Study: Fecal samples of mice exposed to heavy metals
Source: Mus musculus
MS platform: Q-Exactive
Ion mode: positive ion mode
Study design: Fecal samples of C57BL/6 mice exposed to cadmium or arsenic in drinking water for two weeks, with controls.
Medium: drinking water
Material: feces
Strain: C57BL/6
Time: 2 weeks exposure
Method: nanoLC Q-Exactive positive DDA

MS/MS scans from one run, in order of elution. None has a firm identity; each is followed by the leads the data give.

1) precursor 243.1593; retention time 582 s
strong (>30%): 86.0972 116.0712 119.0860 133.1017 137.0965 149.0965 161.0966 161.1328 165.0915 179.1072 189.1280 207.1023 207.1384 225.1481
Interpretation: Neutral losses: 2 H2O to 207.1384, 3 H2O to 189.1280. Low-mass fragments fit 86.0972 C5H12N+.

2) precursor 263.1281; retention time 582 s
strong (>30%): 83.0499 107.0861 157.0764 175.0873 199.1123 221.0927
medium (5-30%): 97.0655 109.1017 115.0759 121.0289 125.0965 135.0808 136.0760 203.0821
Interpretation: Likely formula C15H18O4 ([M+H]+, ion C15H19O4+). Confidence 0.84.
Peak formulas, by exact mass: m/z 83.0499 C5H7O+ | m/z 97.0655 C6H9O+ | m/z 107.0861 C8H11+ | m/z 109.1017 C8H13+ | m/z 115.0759 C6H11O2+ | m/z 121.0289 C7H5O2+ | m/z 125.0965 C8H13O+ | m/z 135.0808 C9H11O+ | m/z 199.1123 C14H15O+

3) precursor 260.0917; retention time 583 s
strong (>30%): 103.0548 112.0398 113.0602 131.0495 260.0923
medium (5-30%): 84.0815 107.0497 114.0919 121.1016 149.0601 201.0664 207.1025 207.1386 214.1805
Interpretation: The ion is C14H14NO4+. A better scan would help confirm this. Confidence 0.93.
Peak formulas, by exact mass: m/z 103.0548 C8H7+ | m/z 107.0497 C7H7O+ | m/z 112.0398 C5H6NO2+ | m/z 113.0602 C6H9O2+ | m/z 131.0495 C9H7O+ | m/z 149.0601 C9H9O2+ | m/z 260.0923 C14H14NO4+ precursor

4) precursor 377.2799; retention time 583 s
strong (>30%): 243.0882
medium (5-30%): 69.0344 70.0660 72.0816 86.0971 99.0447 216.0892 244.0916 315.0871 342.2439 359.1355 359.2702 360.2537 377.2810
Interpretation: Best ion formula, uncertain: C22H37N2O3+.

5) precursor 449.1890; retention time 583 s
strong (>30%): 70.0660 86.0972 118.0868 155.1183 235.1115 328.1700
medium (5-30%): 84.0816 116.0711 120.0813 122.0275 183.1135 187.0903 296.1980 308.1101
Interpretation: Low-mass fragments fit 120.0813 C8H10N+, 118.0868 C5H12NO2+, 116.0711 C5H10NO2+, 86.0972 C5H12N+, 84.0816 C5H10N+, 70.0660 C4H8N+.

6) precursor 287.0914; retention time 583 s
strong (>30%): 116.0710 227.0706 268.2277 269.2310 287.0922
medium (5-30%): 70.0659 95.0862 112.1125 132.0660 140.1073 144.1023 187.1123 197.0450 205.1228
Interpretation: Neutral losses: C2H4O2 to 227.0706. Low-mass fragments fit 132.0660 C5H10NO3+, 116.0710 C5H10NO2+, 112.1125 C7H14N+, 95.0862 C7H11+, 70.0659 C4H8N+.

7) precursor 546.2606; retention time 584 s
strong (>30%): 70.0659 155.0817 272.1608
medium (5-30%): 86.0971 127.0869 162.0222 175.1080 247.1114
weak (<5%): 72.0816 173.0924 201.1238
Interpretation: Low-mass fragments fit 86.0971 C5H12N+, 70.0659 C4H8N+.

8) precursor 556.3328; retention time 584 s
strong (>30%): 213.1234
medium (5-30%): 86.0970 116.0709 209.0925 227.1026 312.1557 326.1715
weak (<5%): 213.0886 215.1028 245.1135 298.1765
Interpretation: Low-mass fragments fit 116.0709 C5H10NO2+, 86.0970 C5H12N+.

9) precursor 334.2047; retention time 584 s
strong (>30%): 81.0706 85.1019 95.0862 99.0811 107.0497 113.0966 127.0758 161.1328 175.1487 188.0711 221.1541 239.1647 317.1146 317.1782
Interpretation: Neutral losses: NH3 to 317.1782. Low-mass fragments fit 161.1328 C12H17+, 113.0966 C7H13O+, 107.0497 C7H7O+, 99.0811 C6H11O+, 95.0862 C7H11+, 85.1019 C6H13+, 81.0706 C6H9+.

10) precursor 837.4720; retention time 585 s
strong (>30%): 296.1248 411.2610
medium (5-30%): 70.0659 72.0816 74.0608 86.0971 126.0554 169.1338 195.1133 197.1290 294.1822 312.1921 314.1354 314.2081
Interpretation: Best ion formula, uncertain: C39H65N8O12+. Confidence 0.56.
Peak formulas, by exact mass: m/z 70.0659 C4H8N+ | m/z 72.0816 C4H10N+ | m/z 74.0608 C3H8NO+ | m/z 86.0971 C5H12N+ | m/z 126.0554 C6H8NO2+ | m/z 169.1338 C9H17N2O+ | m/z 195.1133 C10H15N2O2+ | m/z 197.1290 C10H17N2O2+ | m/z 294.1822 C15H24N3O3+ | m/z 296.1248 C13H18N3O5+ | m/z 314.1354 C13H20N3O6+ | m/z 314.2081 C15H28N3O4+

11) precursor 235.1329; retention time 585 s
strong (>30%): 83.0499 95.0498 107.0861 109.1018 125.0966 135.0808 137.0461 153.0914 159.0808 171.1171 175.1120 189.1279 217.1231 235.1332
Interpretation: Neutral losses: H2O to 217.1231, CH2O2 to 189.1279, C2H4O2 to 175.1120, CH2O2 + H2O to 171.1171. Low-mass fragments fit 171.1171 C13H15+, 109.1018 C8H13+, 107.0861 C8H11+, 95.0498 C6H7O+, 83.0499 C5H7O+.

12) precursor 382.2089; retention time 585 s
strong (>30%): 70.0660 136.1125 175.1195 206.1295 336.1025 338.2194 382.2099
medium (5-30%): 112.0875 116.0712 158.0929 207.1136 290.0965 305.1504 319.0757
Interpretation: Best ion formula, uncertain: C17H28N5O5+. The call may need more than this one scan. Confidence 0.53.
Peak formulas, by exact mass: m/z 70.0660 C4H8N+ | m/z 112.0875 C5H10N3+ | m/z 116.0712 C5H10NO2+ | m/z 136.1125 C9H14N+ | m/z 158.0929 C6H12N3O2+ | m/z 175.1195 C6H15N4O2+ | m/z 206.1295 C11H16N3O+ | m/z 207.1136 C11H15N2O2+ | m/z 305.1504 C16H21N2O4+ | m/z 338.2194 C16H28N5O3+ | m/z 382.2099 C17H28N5O5+ precursor

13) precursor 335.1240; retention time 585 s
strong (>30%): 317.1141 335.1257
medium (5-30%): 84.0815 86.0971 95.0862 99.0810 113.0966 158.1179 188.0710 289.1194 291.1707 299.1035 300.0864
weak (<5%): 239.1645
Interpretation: Best ion formula, uncertain: C16H19N2O6+. A better scan would help confirm this. Confidence 0.75.
Peak formulas, by exact mass: m/z 84.0815 C5H10N+ | m/z 86.0971 C5H12N+ | m/z 95.0862 C7H11+ | m/z 99.0810 C6H11O+ | m/z 113.0966 C7H13O+ | m/z 188.0710 C11H10NO2+ | m/z 289.1194 C15H17N2O4+ | m/z 299.1035 C16H15N2O4+ | m/z 317.1141 C16H17N2O5+ | m/z 335.1257 C16H19N2O6+ precursor

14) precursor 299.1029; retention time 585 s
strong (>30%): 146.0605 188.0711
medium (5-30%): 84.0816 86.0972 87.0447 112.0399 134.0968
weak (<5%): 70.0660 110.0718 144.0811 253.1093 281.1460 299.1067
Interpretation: Likely formula C16H14N2O4 ([M+H]+, ion C16H15N2O4+). A better scan would help confirm this. Confidence 0.84.
Peak formulas, by exact mass: m/z 87.0447 C4H7O2+ | m/z 112.0399 C5H6NO2+ | m/z 144.0811 C10H10N+ | m/z 146.0605 C9H8NO+ | m/z 188.0711 C11H10NO2+ | m/z 299.1067 C16H15N2O4+ precursor

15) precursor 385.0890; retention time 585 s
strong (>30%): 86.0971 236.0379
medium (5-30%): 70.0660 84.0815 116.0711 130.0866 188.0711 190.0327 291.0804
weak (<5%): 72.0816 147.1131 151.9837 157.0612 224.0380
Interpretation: Low-mass fragments fit 116.0711 C5H10NO2+, 86.0971 C5H12N+, 84.0815 C5H10N+, 70.0660 C4H8N+. Formula candidates: C16H21N2O5S2+, score 0.36.

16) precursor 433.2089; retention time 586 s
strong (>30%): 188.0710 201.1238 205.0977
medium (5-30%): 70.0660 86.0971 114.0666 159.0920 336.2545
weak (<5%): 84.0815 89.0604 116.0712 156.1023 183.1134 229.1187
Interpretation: [M+H]+ of C21H28N4O6; a weak lead is CCC(C)C(N)C(=O)NC(CC(=O)O)C(=O)NC(Cc1c[nH]c2ccccc12)C(=O)O or something close to it. Confidence 0.60.
Chance of each structure for C21H28N4O6 [M+H]+: 60% CCC(C)C(N)C(=O)NC(CC(=O)O)C(=O)NC(Cc1c[nH]c2ccccc12)C(=O)O | 40% other
Peak formulas, by exact mass: m/z 70.0660 C4H8N+ | m/z 84.0815 C5H10N+ | m/z 86.0971 C5H12N+ | m/z 114.0666 C4H8N3O+ | m/z 116.0712 C5H10NO2+ | m/z 159.0920 C10H11N2+ | m/z 183.1134 C9H15N2O2+ | m/z 188.0710 C11H10NO2+ | m/z 201.1238 C9H17N2O3+ | m/z 205.0977 C11H13N2O2+ | m/z 229.1187 C10H17N2O4+

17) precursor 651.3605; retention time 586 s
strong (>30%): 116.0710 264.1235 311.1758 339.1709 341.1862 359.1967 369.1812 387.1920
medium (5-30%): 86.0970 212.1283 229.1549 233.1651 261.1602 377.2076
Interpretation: Best ion formula, uncertain: C32H51N4O10+. Confidence 0.64.
Peak formulas, by exact mass: m/z 86.0970 C5H12N+ | m/z 116.0710 C5H10NO2+ | m/z 212.1283 C11H18NO3+ | m/z 229.1549 C11H21N2O3+ | m/z 233.1651 C14H21N2O+ | m/z 261.1602 C15H21N2O2+ | m/z 264.1235 C14H18NO4+ | m/z 311.1758 C19H23N2O2+ | m/z 339.1709 C20H23N2O3+ | m/z 341.1862 C20H25N2O3+ | m/z 359.1967 C20H27N2O4+ | m/z 369.1812 C21H25N2O4+ | m/z 377.2076 C20H29N2O5+ | m/z 387.1920 C21H27N2O5+

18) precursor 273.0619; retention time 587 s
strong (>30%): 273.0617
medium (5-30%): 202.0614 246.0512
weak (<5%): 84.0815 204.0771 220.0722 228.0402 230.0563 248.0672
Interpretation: Neutral losses: HCN to 246.0512, HNCO to 230.0563. Formula candidates: C12H9N4O4+, score 0.32.

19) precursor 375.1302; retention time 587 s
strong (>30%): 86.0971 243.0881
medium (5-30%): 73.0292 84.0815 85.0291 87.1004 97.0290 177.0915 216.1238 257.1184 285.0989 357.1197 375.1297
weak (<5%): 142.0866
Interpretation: Likely formula C17H18N4O6 ([M+H]+, ion C17H19N4O6+). Class: Pteridines and derivatives. Confidence 0.89.
Chance of each structure for C17H18N4O6 [M+H]+: 21% Vitamin B2 aldehyde, Cc1cc2nc3c(=O)[nH]c(=O)nc-3n(CC(O)C(O)C(O)C=O)c2cc1C | 14% Cc1cc2nc3c(=O)[nH]c(=O)nc-3n(CC3OC(O)C(O)C3O)c2cc1C | 65% other
Peak formulas, by exact mass: m/z 73.0292 C3H5O2+ | m/z 84.0815 C5H10N+ | m/z 85.0291 C4H5O2+ | m/z 86.0971 C5H12N+ | m/z 97.0290 C5H5O2+ | m/z 142.0866 C7H12NO2+ | m/z 177.0915 C11H13O2+ | m/z 285.0989 C14H13N4O3+ | m/z 357.1197 C17H17N4O5+ | m/z 375.1297 C17H19N4O6+ precursor

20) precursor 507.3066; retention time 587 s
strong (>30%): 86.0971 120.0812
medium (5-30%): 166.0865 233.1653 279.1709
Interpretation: Low-mass fragments fit 120.0812 C8H10N+, 86.0971 C5H12N+. Formula candidates: C27H43N2O7+, score 0.45.

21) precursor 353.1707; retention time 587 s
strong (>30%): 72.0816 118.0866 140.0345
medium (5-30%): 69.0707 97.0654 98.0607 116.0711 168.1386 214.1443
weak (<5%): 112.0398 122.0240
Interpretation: Likely formula C17H24N2O6 ([M+H]+, ion C17H25N2O6+). Class: Carboxylic acids and derivatives. Confidence 0.81.
Chance of each structure for C17H24N2O6 [M+H]+: 13% CC(C)C(C(=O)O)N(C(=O)CCCCCO)C(=O)c1cccnc1O (in silico) | 87% other
Peak formulas, by exact mass: m/z 69.0707 C5H9+ | m/z 72.0816 C4H10N+ | m/z 97.0654 C6H9O+ | m/z 98.0607 C5H8NO+ | m/z 112.0398 C5H6NO2+ | m/z 116.0711 C5H10NO2+ | m/z 118.0866 C5H12NO2+ | m/z 140.0345 C6H6NO3+ | m/z 168.1386 C10H18NO+ | m/z 214.1443 C11H20NO3+

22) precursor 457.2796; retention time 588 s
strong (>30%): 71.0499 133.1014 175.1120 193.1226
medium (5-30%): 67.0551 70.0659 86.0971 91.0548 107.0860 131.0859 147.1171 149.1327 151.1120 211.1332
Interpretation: Best ion formula, uncertain: C24H41O8+. Confidence 0.81.
Peak formulas, by exact mass: m/z 67.0551 C5H7+ | m/z 71.0499 C4H7O+ | m/z 91.0548 C7H7+ | m/z 107.0860 C8H11+ | m/z 131.0859 C10H11+ | m/z 133.1014 C10H13+ | m/z 147.1171 C11H15+ | m/z 149.1327 C11H17+ | m/z 151.1120 C10H15O+ | m/z 175.1120 C12H15O+ | m/z 193.1226 C12H17O2+ | m/z 211.1332 C12H19O3+

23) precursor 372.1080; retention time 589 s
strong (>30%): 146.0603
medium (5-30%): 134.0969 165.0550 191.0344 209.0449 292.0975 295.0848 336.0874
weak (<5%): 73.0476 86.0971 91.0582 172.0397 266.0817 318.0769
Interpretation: Likely formula C19H17NO7 ([M+H]+, ion C19H18NO7+). Confidence 0.80.
Peak formulas, by exact mass: m/z 134.0969 C9H12N+ | m/z 146.0603 C9H8NO+ | m/z 165.0550 C9H9O3+ | m/z 172.0397 C10H6NO2+ | m/z 191.0344 C10H7O4+ | m/z 209.0449 C10H9O5+ | m/z 292.0975 C18H14NO3+ | m/z 318.0769 C19H12NO4+ | m/z 336.0874 C19H14NO5+

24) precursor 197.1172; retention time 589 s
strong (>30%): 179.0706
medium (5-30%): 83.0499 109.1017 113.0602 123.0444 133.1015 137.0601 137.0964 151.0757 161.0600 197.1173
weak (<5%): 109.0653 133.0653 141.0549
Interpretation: The ion is C11H17O3+. Much of the strong signal is not assigned to this ion.

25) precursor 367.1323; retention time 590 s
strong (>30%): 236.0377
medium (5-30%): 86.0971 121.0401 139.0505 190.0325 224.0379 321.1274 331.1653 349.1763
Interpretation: Neutral losses: CH2O2 to 321.1274. Formula candidates: C17H23N2O5S+, score 0.71. The first would be C17H22N2O5S as [M+H]+. Assuming C17H23N2O5S+: fragment formulas: 321.1274 C16H21N2O3S+, 236.0377 C11H10NO3S+, 224.0379 C10H10NO3S+, 190.0325 C10H8NOS+, 139.0505 C6H7N2O2+, 121.0401 C6H5N2O+, 86.0971 C5H12N+.

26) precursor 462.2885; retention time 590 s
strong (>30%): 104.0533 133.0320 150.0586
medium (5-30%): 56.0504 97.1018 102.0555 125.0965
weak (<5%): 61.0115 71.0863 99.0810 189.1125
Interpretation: Best ion formula, uncertain: C23H44NO6S+. Confidence 0.72.
Peak formulas, by exact mass: m/z 56.0504 C3H6N+ | m/z 97.1018 C7H13+ | m/z 102.0555 C4H8NO2+ | m/z 104.0533 C4H10NS+ | m/z 125.0965 C8H13O+ | m/z 133.0320 C5H9O2S+ | m/z 150.0586 C5H12NO2S+

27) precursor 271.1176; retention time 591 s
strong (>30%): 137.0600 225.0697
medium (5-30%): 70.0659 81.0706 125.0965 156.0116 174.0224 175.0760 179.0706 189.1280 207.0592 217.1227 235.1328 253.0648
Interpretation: Best ion formula, uncertain: C13H19O6+. A better scan would help confirm this.

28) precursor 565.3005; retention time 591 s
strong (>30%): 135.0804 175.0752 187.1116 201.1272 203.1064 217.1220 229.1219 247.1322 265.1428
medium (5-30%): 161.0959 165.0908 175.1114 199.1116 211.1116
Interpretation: Not annotated.

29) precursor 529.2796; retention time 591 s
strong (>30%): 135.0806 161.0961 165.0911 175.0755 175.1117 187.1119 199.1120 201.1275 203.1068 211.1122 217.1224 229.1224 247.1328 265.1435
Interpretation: Best ion formula, uncertain: C30H41O8+. Confidence 0.63.
Peak formulas, by exact mass: m/z 135.0806 C9H11O+ | m/z 161.0961 C11H13O+ | m/z 165.0911 C10H13O2+ | m/z 175.0755 C11H11O2+ | m/z 175.1117 C12H15O+ | m/z 187.1119 C13H15O+ | m/z 199.1120 C14H15O+ | m/z 201.1275 C14H17O+ | m/z 203.1068 C13H15O2+ | m/z 211.1122 C15H15O+ | m/z 217.1224 C14H17O2+ | m/z 229.1224 C15H17O2+ | m/z 247.1328 C15H19O3+ | m/z 265.1435 C15H21O4+
